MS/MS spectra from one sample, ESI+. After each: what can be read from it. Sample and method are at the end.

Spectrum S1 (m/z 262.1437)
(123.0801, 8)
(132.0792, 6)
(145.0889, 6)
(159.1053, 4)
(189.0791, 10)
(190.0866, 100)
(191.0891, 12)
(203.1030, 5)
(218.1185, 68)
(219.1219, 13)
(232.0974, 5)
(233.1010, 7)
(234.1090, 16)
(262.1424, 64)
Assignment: Likely formula C15H19NO3 ([M+H]+, ion C15H20NO3+). Elutes at 2.1 min.

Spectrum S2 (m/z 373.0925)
(81.0703, 2)
(93.0570, 4)
(99.0437, 2)
(124.0745, 5)
(137.0964, 6)
(138.0570, 3)
(152.0697, 6)
(155.0675, 2)
(182.1050, 2)
(189.1053, 4)
(191.0646, 3)
(212.0698, 3)
(227.0688, 4) C14H11O3+
(228.0410, 4)
(228.0784, 3)
(229.0488, 10) C13H9O4+
(230.0535, 3)
(243.0634, 8) C14H11O4+
(244.0732, 5)
(255.0649, 8) C15H11O4+
(256.0678, 6)
(257.0457, 8)
(271.0623, 8)
(272.0686, 100)
(273.0754, 34) C15H13O5+
(274.0799, 4)
(283.0520, 2)
(283.0954, 2)
(284.0342, 5)
(285.0776, 4)
(287.0908, 47) C16H15O5+ (loss of C3H2O3)
(288.0941, 10)
(297.0730, 6)
(298.0782, 2)
(299.0557, 44) C16H11O6+ (loss of C3H6O2)
(300.0580, 11)
Assignment: Likely formula C19H16O8 ([M+H]+, ion C19H17O8+). Estimated probability 0.94. Elutes at 3.7 min.
Chance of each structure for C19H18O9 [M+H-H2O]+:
COC(=O)c1cc(O)cc(OC)c1Oc1cc(C)cc(OC(C)=O)c1C(=O)O, p=0.18
other, p=0.82

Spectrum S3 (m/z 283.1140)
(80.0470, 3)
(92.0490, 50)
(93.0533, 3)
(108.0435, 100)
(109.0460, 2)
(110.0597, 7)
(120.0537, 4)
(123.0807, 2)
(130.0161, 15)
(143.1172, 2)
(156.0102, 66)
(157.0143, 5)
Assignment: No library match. No confident formula. Elutes at 2.8 min.

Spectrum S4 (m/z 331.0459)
(149.0576, 2)
(161.0238, 2)
(187.0388, 2)
(193.0479, 15)
(209.0442, 4)
(215.0318, 4)
(243.0275, 8) C13H7O5+ (loss of C3H4O3)
(244.0369, 2)
(257.0471, 4)
(271.0277, 2)
(272.0670, 10)
(273.0722, 4)
(299.0186, 100)
(300.0223, 15)
(301.0244, 4)
(315.0508, 5)
Assignment: Likely formula C16H10O8 ([M+H]+, ion C16H11O8+). Estimated probability 0.76. Elutes at 3.7 min.

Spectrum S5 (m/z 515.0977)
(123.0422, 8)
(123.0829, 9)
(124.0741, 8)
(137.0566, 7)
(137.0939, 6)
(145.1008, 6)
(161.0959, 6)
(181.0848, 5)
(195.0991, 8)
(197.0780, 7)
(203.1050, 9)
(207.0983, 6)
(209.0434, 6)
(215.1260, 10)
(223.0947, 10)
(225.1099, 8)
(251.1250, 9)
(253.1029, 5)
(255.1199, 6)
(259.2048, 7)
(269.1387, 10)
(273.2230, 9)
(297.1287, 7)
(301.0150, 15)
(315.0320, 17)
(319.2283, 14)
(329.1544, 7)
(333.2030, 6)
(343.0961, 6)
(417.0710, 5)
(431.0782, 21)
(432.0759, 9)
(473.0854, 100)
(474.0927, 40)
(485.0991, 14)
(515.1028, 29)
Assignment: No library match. No confident formula. Losses from the precursor: C2H2O to 473.0854. Fragments with one fitting formula: 145.1008 C11H13+. Elutes at 3.5 min.

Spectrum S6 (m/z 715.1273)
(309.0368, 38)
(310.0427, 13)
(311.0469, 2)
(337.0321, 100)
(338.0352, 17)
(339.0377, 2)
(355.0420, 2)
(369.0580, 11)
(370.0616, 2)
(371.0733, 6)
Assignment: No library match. Formula candidates: C40H27O11S+ (score 0.47, explains 100%). Elutes at 3.6 min.

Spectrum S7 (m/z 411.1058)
(95.0846, 3) C7H11+
(109.0634, 3)
(113.0590, 3) C6H9O2+
(121.0634, 7)
(123.0423, 9)
(123.0807, 7) C8H11O+
(124.0837, 3)
(137.0931, 3)
(139.0725, 5) C6H12NaO2+
(149.0969, 3)
(161.0958, 3) C11H13O+
(163.0762, 5)
(177.0884, 6) C9H14NaO2+
(179.0676, 8) C8H12NaO3+
(183.0338, 3)
(189.0937, 3)
(205.0817, 3)
(209.0771, 8) C9H14NaO4+
(221.0815, 4)
(223.0977, 6)
(237.1088, 3)
(257.0455, 3)
(334.0803, 3)
(381.0570, 37) C18H14NaO8+ (loss of C2H6)
(382.0623, 12)
(396.0865, 3)
(409.2120, 4)
(411.1060, 100) precursor
Assignment: Likely formula C20H20O8 ([M+Na]+, ion C20H20NaO8+). Estimated probability 0.79. Elutes at 4.2 min.
Chance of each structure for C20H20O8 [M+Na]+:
3-O-methylfunicone, CC=Cc1occ(C(=O)c2c(OC)cc(OC)cc2C(=O)OC)c(=O)c1OC, p=0.44
other, p=0.56

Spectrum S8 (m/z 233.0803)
(81.0703, 4) C6H9+
(103.0521, 4)
(115.0725, 5)
(151.0367, 15)
(159.1039, 6)
(161.0627, 4)
(189.0594, 6)
(190.0601, 12)
(191.0693, 100) C11H11O3+ (loss of C2H2O)
(192.0727, 8)
(233.0829, 15) precursor
Assignment: Likely formula C13H12O4 ([M+H]+, ion C13H13O4+). This scan alone may not settle the call. Estimated probability 0.76. Elutes at 3.1 min.

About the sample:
Organism or sample type: Pseudogymnoascus pannorum
Instrument: impact HD
Preparation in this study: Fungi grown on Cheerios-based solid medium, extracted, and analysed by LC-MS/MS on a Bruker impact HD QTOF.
Material: fungal culture extract
Medium: Cheerios-based medium
Project: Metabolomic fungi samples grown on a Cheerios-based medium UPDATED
